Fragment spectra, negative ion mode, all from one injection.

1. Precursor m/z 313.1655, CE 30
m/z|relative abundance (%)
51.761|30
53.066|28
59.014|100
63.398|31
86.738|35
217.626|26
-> The ion is C16H25O6-. A better scan would help confirm this. The spectrum may be mixed. Observed at 28.5 min.

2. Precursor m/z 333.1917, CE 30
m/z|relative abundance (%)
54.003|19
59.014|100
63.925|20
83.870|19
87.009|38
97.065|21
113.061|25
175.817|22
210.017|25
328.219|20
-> The ion is C16H29O7-. A better scan would help confirm this. The spectrum may be mixed. Observed at 28.5 min.
Annotated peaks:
  59.014 C2H3O2-
  87.009 C3H3O3-
  97.065 C6H9O-
  113.061 C6H9O2-

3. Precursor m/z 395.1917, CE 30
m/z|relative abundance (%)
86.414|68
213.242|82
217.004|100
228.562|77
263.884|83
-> Best ion formula, uncertain: C17H31O10-. Another ion of the same compound would help confirm this. Much of the strong signal is not assigned to this ion. The spectrum may be mixed. Observed at 28.5 min.

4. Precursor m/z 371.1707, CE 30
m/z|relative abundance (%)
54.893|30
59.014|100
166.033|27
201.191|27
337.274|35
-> Best ion formula, uncertain: C18H27O8-. The spectrum may be mixed. Observed at 28.5 min.

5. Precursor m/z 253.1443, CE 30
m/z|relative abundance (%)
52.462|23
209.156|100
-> The ion is C14H21O4-. A better scan would help confirm this. The spectrum may be mixed. Observed at 28.5 min.

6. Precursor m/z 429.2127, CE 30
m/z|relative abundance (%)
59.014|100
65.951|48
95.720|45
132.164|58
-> Best ion formula, uncertain: C21H33O9-. A better scan would help confirm this. Much of the strong signal is not assigned to this ion. The spectrum may be mixed. Observed at 28.5 min.

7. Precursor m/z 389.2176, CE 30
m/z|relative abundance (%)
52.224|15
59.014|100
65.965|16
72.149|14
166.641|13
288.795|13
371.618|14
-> The ion is C19H33O8-. The spectrum may be mixed. Observed at 28.5 min.
Annotated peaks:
  59.014 C2H3O2-

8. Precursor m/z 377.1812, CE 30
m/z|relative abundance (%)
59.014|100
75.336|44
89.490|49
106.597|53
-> The ion is C17H29O9-. A better scan would help confirm this. Much of the strong signal is not assigned to this ion. The spectrum may be mixed. Observed at 28.5 min.

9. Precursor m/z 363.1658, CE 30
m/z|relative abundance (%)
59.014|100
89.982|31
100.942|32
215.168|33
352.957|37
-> Best ion formula, uncertain: C16H27O9-. A better scan would help confirm this. Much of the strong signal is not assigned to this ion. The spectrum may be mixed. Observed at 28.5 min.

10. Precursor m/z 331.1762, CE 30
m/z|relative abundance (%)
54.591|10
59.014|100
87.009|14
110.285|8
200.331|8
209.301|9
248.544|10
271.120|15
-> The ion is C16H27O7-. The spectrum may be mixed. Observed at 28.5 min.
Annotated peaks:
  59.014 C2H3O2-
  87.009 C3H3O3-

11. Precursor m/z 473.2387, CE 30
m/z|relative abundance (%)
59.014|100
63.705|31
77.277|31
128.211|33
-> Best ion formula, uncertain: C23H37O10-. A better scan would help confirm this. The spectrum may be mixed. Observed at 28.5 min.
Annotated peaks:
  59.014 C2H3O2-

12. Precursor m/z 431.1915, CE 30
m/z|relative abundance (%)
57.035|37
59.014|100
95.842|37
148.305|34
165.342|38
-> Best ion formula, uncertain: C20H31O10-. A better scan would help confirm this. The spectrum may be mixed. Observed at 28.5 min.
Annotated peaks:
  57.035 C3H5O-
  59.014 C2H3O2-

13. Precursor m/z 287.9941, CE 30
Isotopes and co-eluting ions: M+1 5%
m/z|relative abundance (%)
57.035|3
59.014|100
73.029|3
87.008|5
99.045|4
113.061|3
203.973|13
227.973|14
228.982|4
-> Losses from the precursor: C2H4O2 to 227.973. Formula candidates: C8H8N3O5P2-, score 0.37; C6H11NO8PS-, score 0.12. Observed at 28.5 min.

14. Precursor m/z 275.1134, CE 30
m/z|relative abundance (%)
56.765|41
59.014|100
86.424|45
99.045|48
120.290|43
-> Best ion formula, uncertain: C12H19O7-. The spectrum may be mixed. Observed at 28.5 min.
Annotated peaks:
  59.014 C2H3O2-
  99.045 C5H7O2-

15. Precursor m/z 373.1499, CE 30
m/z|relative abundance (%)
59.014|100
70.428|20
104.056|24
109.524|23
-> The ion is C17H25O9-. A better scan would help confirm this. The spectrum may be mixed. Observed at 28.5 min.
Annotated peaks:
  59.014 C2H3O2-

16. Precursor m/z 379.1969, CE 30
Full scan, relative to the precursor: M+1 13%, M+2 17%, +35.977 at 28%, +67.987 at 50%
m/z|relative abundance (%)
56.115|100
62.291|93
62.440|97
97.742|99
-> Best ion formula, uncertain: C17H31O9-. A better scan would help confirm this. Much of the strong signal is not assigned to this ion. Observed at 28.5 min.

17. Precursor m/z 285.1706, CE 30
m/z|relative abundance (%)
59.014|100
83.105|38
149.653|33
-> Best ion formula, uncertain: C15H25O5-. A better scan would help confirm this. The spectrum may be mixed. Observed at 28.5 min.
Annotated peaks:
  59.014 C2H3O2-

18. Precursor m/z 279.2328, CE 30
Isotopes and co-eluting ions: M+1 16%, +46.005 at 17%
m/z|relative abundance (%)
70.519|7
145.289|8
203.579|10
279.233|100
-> The ion is C18H31O2-. A better scan would help confirm this. Observed at 28.5 min.

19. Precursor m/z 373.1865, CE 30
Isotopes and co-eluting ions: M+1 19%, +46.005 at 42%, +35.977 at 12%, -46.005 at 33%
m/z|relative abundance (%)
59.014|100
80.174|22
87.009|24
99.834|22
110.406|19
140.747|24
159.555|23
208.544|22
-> The ion is C18H29O8-. Much of the strong signal is not assigned to this ion. Observed at 28.5 min.

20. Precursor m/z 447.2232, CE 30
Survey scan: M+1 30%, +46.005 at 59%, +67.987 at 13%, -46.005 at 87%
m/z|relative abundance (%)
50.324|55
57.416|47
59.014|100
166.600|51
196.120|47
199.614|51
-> Best ion formula, uncertain: C21H35O10-. A better scan would help confirm this. Much of the strong signal is not assigned to this ion. Observed at 28.5 min.

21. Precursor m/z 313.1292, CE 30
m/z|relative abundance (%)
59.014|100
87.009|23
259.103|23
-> Best ion formula, uncertain: C15H21O7-. A better scan would help confirm this. The spectrum may be mixed. Observed at 28.5 min.
Annotated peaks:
  59.014 C2H3O2-
  87.009 C3H3O3-

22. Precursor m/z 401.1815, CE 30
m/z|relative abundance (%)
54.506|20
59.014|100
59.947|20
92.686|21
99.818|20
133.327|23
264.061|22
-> Best ion formula, uncertain: C19H29O9-. A better scan would help confirm this. Much of the strong signal is not assigned to this ion. The spectrum may be mixed. Observed at 28.5 min.

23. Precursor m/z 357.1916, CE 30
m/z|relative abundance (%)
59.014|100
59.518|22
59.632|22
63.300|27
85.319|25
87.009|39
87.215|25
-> The ion is C18H29O7-. The spectrum may be mixed. Observed at 28.5 min.
Annotated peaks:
  59.014 C2H3O2-
  87.009 C3H3O3-

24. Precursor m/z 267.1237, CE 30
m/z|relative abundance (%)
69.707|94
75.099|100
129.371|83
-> Best ion formula, uncertain: C14H19O5-. Another ion of the same compound would help confirm this. The spectrum may be mixed. Observed at 28.5 min.

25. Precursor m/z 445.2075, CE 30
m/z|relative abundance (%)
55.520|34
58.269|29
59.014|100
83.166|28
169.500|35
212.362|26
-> The ion is C21H33O10-. Another ion of the same compound would help confirm this. Much of the strong signal is not assigned to this ion. The spectrum may be mixed. Observed at 28.5 min.

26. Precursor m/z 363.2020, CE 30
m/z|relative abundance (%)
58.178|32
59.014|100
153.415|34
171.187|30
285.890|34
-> Best ion formula, uncertain: C17H31O8-. Much of the strong signal is not assigned to this ion. The spectrum may be mixed. Observed at 28.5 min.

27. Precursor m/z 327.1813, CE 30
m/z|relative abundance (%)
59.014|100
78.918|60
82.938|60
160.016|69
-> Best ion formula, uncertain: C17H27O6-. A better scan would help confirm this. The spectrum may be mixed. Observed at 28.5 min.
Annotated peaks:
  59.014 C2H3O2-

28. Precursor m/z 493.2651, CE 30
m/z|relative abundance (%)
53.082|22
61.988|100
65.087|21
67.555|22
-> Best ion formula, uncertain: C23H41O11-. Another ion of the same compound would help confirm this. Much of the strong signal is not assigned to this ion. The spectrum may be mixed. Observed at 28.5 min.

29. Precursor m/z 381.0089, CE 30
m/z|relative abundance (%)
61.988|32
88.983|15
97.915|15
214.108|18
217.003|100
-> Formula candidates: C16H8ClF2N2O5-, score 0.17. The spectrum may be mixed. Observed at 28.5 min.

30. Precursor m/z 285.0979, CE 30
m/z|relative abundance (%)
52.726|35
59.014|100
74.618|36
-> Best ion formula, uncertain: C13H17O7-. A better scan would help confirm this. The spectrum may be mixed. Observed at 28.5 min.
Annotated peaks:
  59.014 C2H3O2-

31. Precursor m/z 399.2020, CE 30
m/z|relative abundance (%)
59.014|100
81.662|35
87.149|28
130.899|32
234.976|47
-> Best ion formula, uncertain: C20H31O8-. Much of the strong signal is not assigned to this ion. The spectrum may be mixed. Observed at 28.5 min.

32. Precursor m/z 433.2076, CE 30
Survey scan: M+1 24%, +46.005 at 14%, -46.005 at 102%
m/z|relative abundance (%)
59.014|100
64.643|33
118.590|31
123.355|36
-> Best ion formula, uncertain: C20H33O10-. A better scan would help confirm this. Observed at 28.6 min.
Annotated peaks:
  59.014 C2H3O2-

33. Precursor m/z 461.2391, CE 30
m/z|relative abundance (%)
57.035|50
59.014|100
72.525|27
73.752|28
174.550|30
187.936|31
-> The ion is C22H37O10-. A better scan would help confirm this. The spectrum may be mixed. Observed at 28.6 min.
Annotated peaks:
  57.035 C3H5O-
  59.014 C2H3O2-

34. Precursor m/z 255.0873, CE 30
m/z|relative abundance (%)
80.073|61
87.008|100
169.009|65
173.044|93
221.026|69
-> Best ion formula, uncertain: C12H15O6-. The spectrum may be mixed. Observed at 28.6 min.

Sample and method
Species: Caenorhabditis elegans
Acquired on: Thermo Orbitrap ID-X Tribrid
Preparation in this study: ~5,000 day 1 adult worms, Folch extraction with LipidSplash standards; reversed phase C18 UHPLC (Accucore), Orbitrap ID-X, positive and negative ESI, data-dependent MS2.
Sample metadata: medium: NGM plates with OP50, 51 mM NaCl; time: day 1 adult; method: negative mode lipidomics, C18; genotype: osm-8(dr170) ptr-23(dr180) double mutant; material: whole worms (day 1 adults)
Dataset: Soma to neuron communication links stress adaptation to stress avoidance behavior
